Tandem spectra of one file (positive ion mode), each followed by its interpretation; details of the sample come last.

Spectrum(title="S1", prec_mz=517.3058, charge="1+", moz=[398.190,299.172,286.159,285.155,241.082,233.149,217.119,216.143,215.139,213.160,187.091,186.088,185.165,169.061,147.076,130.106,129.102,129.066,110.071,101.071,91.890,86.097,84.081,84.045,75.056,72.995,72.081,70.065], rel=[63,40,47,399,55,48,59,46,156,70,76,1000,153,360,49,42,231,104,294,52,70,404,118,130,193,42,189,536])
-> Low-mass fragments fit 169.061 C7H9N2O3+, 129.102 C6H13N2O+, 110.071 C5H8N3+, 86.097 C5H12N+, 84.045 C4H6NO+, 75.056 C2H7N2O+, 72.081 C4H10N+, 70.065 C4H8N+. Formula candidates: C24H45N4O6S+, score 0.09. Eluted at 1.3 min.

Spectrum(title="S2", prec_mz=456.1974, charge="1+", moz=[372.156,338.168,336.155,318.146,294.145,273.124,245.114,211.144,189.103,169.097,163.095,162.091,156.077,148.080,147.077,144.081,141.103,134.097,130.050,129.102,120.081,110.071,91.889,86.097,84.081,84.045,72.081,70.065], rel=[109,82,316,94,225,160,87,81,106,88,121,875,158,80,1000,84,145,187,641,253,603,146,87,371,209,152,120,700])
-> Neutral losses: C6H10O5 to 294.145. Peaks explained: 162.091 C10H12NO+, 147.077 C5H11N2O3+, 70.065 C4H8N+. C20H30N3O9+; most likely C20H29N3O9 as [M+H]+. No structure assigned. Class: Carboxylic acids and derivatives. Eluted at 1.3 min.
Ranked candidates for C20H29N3O9 [M+H]+: NC(=O)CCC(NC(=O)C(Cc1ccccc1)NC1OC(CO)C(O)C(O)C1O)C(=O)O (in silico), p=15% | none of these, p=85%

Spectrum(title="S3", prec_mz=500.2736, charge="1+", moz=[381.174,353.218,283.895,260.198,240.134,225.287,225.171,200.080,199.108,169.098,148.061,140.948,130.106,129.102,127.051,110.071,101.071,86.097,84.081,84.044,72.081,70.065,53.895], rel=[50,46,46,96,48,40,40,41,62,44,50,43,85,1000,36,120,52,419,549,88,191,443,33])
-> Peaks explained: 129.102 C6H13N2O+, 84.081 C5H10N+, 70.065 C4H8N+. Tentative composition C22H38N5O8+. Eluted at 1.3 min.

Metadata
Organism or sample type: Akkermansia muciniphila
Acquired on: Q Exactive
Preparation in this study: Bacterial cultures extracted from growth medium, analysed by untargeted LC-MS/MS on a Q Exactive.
Strain: G000020225 | Akkermansia muciniphila ATCC BAA-835
Material: bacterial culture
Treatment: no bile acids (control)
Time: 0 h
Data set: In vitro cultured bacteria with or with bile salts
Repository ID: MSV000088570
